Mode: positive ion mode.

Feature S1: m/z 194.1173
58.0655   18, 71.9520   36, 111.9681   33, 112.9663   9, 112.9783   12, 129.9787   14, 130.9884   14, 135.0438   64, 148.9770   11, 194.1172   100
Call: Likely formula C11H16NO2 ([M]+, ion C11H16NO2+). Retention time: 322 s.

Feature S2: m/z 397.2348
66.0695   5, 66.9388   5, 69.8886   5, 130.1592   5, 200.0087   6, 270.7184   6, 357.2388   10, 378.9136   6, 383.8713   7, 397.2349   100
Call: Tentative composition C23H34NaO4+. Retention time: 326 s.

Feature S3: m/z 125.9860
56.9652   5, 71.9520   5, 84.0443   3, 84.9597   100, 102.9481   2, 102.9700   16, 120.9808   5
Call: Probably not a sample metabolite as such: calcium adduct ion, CaC3H4NO2+. Retention time: 327 s.

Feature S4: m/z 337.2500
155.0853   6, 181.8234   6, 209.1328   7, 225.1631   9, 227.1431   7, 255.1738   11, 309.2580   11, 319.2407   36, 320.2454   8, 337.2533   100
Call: Neutral losses: H2O to 319.2407. Retention time: 327 s.

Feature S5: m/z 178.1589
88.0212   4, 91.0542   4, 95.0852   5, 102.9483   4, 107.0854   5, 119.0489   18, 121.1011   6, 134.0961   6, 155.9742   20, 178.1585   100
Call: The ion is C12H20N+. Retention time: 329 s.

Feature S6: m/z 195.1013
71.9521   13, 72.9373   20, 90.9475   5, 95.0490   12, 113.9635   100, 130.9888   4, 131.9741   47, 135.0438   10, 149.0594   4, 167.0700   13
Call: Likely formula C11H14O3 ([M+H]+, ion C11H15O3+). Much of the strong signal is not assigned to this ion. Retention time: 330 s.

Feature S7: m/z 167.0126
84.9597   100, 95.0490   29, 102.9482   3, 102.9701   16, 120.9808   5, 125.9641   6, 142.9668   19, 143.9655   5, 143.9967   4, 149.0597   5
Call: Likely inorganic or metal-containing ion. Retention time: 336 s.

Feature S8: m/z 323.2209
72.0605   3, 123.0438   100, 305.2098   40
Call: Likely formula C19H30O4 ([M+H]+, ion C19H31O4+). Retention time: 341 s.
Structure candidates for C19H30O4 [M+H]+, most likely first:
  O=C(O)CCCCCCCCCCCCc1ccc(O)c(O)c1 (in silico): 0.13
  1-(3,5-dihydroxyphenyl)-12-hydroxytridecan-2-one, CC(O)CCCCCCCCCC(=O)Cc1cc(O)cc(O)c1: 0.10
  13-(3,5-dihydroxyphenyl)-12-hydroxytridecan-6-one, CCCCCC(=O)CCCCCC(O)Cc1cc(O)cc(O)c1: 0.06
  not listed: 0.71
Assigned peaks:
  123.0438 = C7H7O2+
  305.2098 = C19H29O3+ (H2O lost)

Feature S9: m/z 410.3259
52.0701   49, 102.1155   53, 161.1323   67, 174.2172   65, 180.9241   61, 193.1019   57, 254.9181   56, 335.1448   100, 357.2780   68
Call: Tentative composition C24H44NO4+. Much of the strong signal is not assigned to this ion. Retention time: 343 s.

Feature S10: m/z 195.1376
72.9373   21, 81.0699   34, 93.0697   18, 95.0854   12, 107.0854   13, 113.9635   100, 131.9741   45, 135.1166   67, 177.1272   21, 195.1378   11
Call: Likely formula C12H18O2 ([M+H]+, ion C12H19O2+). Retention time: 343 s.

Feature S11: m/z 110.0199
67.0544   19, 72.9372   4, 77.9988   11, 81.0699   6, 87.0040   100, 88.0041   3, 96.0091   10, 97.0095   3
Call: Unassigned. Retention time: 346 s.

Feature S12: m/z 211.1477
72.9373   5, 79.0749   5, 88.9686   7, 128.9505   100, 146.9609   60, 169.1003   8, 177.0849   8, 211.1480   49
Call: The ion is C16H19+. A better scan would help confirm this. Much of the strong signal is not assigned to this ion. Retention time: 349 s.

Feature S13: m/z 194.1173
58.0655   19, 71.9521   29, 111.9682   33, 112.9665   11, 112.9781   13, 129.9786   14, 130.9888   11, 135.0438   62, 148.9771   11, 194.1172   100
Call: Likely formula C11H16NO2 ([M]+, ion C11H16NO2+). Retention time: 350 s.

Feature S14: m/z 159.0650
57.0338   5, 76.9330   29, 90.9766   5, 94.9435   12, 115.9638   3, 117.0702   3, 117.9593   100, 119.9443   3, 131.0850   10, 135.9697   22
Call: Likely inorganic or metal-containing ion. Retention time: 350 s.

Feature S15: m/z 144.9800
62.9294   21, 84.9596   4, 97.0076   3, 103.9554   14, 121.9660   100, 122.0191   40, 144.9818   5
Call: Likely inorganic or metal-containing ion. Retention time: 351 s.

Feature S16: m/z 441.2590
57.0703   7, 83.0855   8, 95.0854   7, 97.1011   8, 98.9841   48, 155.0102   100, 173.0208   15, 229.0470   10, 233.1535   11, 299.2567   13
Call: Tentatively the lipid LPG O-14:1 (C20H41O8P, [M+H]+). Retention time: 352 s.
Assigned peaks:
  57.0703 = C4H9+
  83.0855 = C6H11+
  95.0854 = C7H11+
  97.1011 = C7H13+
  98.9841 = H4O4P+
  155.0102 = C3H8O5P+
  173.0208 = C3H10O6P+
  229.0470 = C6H14O7P+
  233.1535 = C15H21O2+
  299.2567 = C18H35O3+

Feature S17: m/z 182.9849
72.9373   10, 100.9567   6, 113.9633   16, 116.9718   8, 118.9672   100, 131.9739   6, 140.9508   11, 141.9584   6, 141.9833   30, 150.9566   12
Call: Likely inorganic or metal-containing ion. Retention time: 352 s.

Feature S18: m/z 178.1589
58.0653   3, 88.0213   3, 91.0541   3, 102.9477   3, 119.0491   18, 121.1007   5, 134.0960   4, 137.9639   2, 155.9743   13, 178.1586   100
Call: Tentative composition C12H20N+. Retention time: 353 s.

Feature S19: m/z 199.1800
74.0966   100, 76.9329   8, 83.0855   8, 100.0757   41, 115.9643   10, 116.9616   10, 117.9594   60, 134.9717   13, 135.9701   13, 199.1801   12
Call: Likely formula C11H22N2O ([M+H]+, ion C11H23N2O+). Retention time: 355 s.
Structure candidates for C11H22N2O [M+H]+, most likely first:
  3-cyclohexyl-1,1-diethylurea, CCN(CC)C(=O)NC1CCCCC1: 0.49
  not listed: 0.51
Assigned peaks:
  74.0966 = C4H12N+
  83.0855 = C6H11+
  100.0757 = C5H10NO+ (C6H13N lost)
  199.1801 = C11H23N2O+ precursor

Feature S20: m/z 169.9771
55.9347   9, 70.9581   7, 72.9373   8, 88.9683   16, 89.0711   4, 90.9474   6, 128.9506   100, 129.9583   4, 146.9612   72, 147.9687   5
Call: Likely inorganic or metal-containing ion. Retention time: 355 s.

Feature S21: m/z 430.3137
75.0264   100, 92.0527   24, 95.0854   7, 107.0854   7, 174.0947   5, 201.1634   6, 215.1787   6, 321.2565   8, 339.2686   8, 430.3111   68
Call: Likely formula C27H47NO3S ([M+H-2H2O]+, ion C27H44NOS+). Retention time: 356 s.
Structure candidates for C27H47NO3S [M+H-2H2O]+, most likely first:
  CSCCNC(=O)CCC(C)C1CCC2C3C(O)CC4CC(O)CCC4(C)C3CCC12C: 0.24
  CSCCNC(=O)CCC(C)C1CCC2C3CC(O)C4CC(O)CCC4(C)C3CCC12C (in silico): 0.11
  CSCCNC(=O)CCC(C)C1CCC2C3CCC4CC(O)CCC4(C)C3CC(O)C12C: 0.04
  not listed: 0.61
Assigned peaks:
  75.0264 = C3H7S+
  92.0527 = C3H10NS+
  95.0854 = C7H11+
  107.0854 = C8H11+
  174.0947 = C8H16NOS+
  201.1634 = C15H21+
  215.1787 = C16H23+
  321.2565 = C24H33+
  339.2686 = C24H35O+ (C3H9NS lost)
  430.3111 = C27H44NOS+ precursor

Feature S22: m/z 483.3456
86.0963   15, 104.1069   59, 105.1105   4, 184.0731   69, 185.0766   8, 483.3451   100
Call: Small ions: 104.1069 C5H14NO+, 86.0963 C5H12N+. Retention time: 356 s.

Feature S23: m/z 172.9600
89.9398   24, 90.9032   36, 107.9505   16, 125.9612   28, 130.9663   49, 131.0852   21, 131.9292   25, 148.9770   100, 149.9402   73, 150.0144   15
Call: Likely inorganic or metal-containing ion. Retention time: 357 s.

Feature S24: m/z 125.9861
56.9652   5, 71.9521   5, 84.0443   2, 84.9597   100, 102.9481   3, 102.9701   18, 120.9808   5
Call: Likely inorganic or metal-containing ion. Retention time: 357 s.

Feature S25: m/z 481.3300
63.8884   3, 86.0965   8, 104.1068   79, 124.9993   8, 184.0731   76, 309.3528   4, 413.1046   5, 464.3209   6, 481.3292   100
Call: Small ions: 104.1068 C5H14NO+, 86.0965 C5H12N+. Retention time: 357 s.

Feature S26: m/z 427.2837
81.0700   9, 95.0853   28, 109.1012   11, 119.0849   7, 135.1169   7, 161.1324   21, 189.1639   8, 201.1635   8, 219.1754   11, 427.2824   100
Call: Tentative composition C27H39O4+. A better scan would help confirm this. Retention time: 358 s.
Assigned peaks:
  81.0700 = C6H9+
  95.0853 = C7H11+
  109.1012 = C8H13+
  119.0849 = C9H11+
  135.1169 = C10H15+
  161.1324 = C12H17+
  189.1639 = C14H21+
  201.1635 = C15H21+
  427.2824 = C27H39O4+ precursor

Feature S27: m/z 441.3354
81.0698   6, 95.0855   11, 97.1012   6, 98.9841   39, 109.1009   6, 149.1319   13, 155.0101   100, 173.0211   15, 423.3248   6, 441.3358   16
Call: The ion is C29H45O3+. A better scan would help confirm this. Much of the strong signal is not assigned to this ion. Retention time: 359 s.

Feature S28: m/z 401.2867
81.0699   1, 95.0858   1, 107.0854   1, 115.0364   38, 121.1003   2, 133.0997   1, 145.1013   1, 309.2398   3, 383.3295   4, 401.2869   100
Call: Likely formula C20H42O6 ([M+Na]+, ion C20H42NaO6+). Retention time: 361 s.
Assigned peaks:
  115.0364 = C3H8NaO3+
  121.1003 = C9H13+
  309.2398 = C17H34NaO3+ (C3H8O3 lost)
  401.2869 = C20H42NaO6+ precursor

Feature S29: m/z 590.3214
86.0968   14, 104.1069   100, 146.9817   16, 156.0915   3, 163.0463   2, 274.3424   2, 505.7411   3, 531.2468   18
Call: Tentatively the lipid LPC 22:6 (C30H50NO7P, [M+Na]+). Retention time: 362 s.
Assigned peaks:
  86.0968 = C5H12N+
  104.1069 = C5H14NO+
  146.9817 = C2H5NaO4P+
  531.2468 = C27H41NaO7P+ (C3H9N lost)

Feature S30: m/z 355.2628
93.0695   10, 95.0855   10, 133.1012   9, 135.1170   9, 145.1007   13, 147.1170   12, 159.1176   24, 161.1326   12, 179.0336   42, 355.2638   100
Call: The ion is C24H35O2+. Retention time: 363 s.
Assigned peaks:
  93.0695 = C7H9+
  95.0855 = C7H11+
  133.1012 = C10H13+
  135.1170 = C10H15+
  145.1007 = C11H13+
  147.1170 = C11H15+
  159.1176 = C12H15+
  161.1326 = C12H17+
  355.2638 = C24H35O2+ precursor

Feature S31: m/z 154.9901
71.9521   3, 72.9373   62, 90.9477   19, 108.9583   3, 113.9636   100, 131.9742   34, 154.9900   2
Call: Likely inorganic or metal-containing ion. Retention time: 364 s.

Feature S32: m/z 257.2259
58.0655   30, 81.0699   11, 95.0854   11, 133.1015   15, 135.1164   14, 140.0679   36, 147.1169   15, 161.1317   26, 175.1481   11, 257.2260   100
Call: The ion is C19H29+. Retention time: 370 s.
Structure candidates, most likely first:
  Androstane-3,17-diol, CC12CCC3C(CCC4CC(O)CCC43C)C1CCC2O as [M+H-2H2O]+: 0.30
  Androstenol, CC12C=CCC1C1CCC3CC(O)CCC3(C)C1CC2 as [M+H-H2O]+: 0.11
  CC12CCCC=C1CCC1C2CCC2(C)C(O)CCC12 as [M+H-H2O]+: 0.09
  CC12CCCCC1=CCC1C2=CCC2(C)CCCC12 as [M+H]+: 0.04
  not listed: 0.46
Assigned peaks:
  81.0699 = C6H9+
  95.0854 = C7H11+
  133.1015 = C10H13+
  135.1164 = C10H15+
  147.1169 = C11H15+
  161.1317 = C12H17+ (C7H12 lost)
  175.1481 = C13H19+ (C6H10 lost)
  257.2260 = C19H29+ precursor

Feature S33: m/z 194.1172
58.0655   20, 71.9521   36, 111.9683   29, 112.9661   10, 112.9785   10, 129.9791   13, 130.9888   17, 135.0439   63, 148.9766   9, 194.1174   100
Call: Likely formula C11H16NO2 ([M]+, ion C11H16NO2+). Retention time: 372 s.

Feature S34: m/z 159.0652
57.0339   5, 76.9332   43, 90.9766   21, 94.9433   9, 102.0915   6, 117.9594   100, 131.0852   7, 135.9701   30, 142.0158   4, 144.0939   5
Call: Likely inorganic or metal-containing ion. A better scan would help confirm this. Retention time: 372 s.

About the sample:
Species: Rattus norvegicus
Mass spectrometer: Q Exactive
Run details: material: cecum; extract: 50% MeOH; method: C18 reverse phase, positive mode, Q Exactive; setting: site NY
Dataset: CMI - SEED - Cecum Metabolomics
